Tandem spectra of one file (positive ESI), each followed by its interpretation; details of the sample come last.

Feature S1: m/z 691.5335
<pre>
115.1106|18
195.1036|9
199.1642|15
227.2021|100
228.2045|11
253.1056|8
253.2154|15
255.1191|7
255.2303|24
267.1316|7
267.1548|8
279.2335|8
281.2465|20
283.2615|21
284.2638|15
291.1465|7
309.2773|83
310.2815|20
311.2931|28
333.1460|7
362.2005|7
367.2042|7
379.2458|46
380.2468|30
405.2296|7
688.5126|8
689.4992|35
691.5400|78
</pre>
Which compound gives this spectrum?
Best ion formula, uncertain: C38H75O10+. This ion alone may not settle the call. tR 8.9 min.
Annotated peaks: 227.2021: C14H27O2+; 253.1056: C13H17O5+; 253.2154: C16H29O2+; 279.2335: C18H31O2+; 281.2465: C18H33O2+; 309.2773: C20H37O2+; 311.2931: C20H39O2+; 379.2458: C22H35O5+; 691.5400: C38H75O10+ precursor

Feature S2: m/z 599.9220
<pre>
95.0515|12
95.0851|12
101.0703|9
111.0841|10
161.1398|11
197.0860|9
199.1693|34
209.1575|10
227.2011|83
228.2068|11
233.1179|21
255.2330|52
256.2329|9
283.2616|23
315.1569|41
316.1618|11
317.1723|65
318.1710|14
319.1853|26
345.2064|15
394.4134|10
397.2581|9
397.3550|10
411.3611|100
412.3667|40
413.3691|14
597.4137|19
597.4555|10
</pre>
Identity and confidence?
By mass alone: 161.1398 C6H17N4O+, 101.0703 C4H9N2O+, 95.0851 C7H11+. tR 8.9 min.

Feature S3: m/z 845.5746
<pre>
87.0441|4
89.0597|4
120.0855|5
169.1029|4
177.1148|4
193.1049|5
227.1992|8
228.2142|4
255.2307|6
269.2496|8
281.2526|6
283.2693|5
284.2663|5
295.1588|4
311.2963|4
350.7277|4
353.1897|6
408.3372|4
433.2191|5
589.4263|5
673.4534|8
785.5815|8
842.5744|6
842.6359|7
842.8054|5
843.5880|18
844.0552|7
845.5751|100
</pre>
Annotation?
Best ion formula, uncertain: C44H86KO12+. This ion alone may not settle the call. tR 9.2 min.

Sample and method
Source: Homo sapiens
Instrument: maXis
Side: Right
Treatment: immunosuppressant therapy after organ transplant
Clinical group: transplant recipients, chronic illness
Extract: methanol 100%
Method: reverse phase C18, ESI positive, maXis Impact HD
Material: face skin swab
Time: lab visit
Title: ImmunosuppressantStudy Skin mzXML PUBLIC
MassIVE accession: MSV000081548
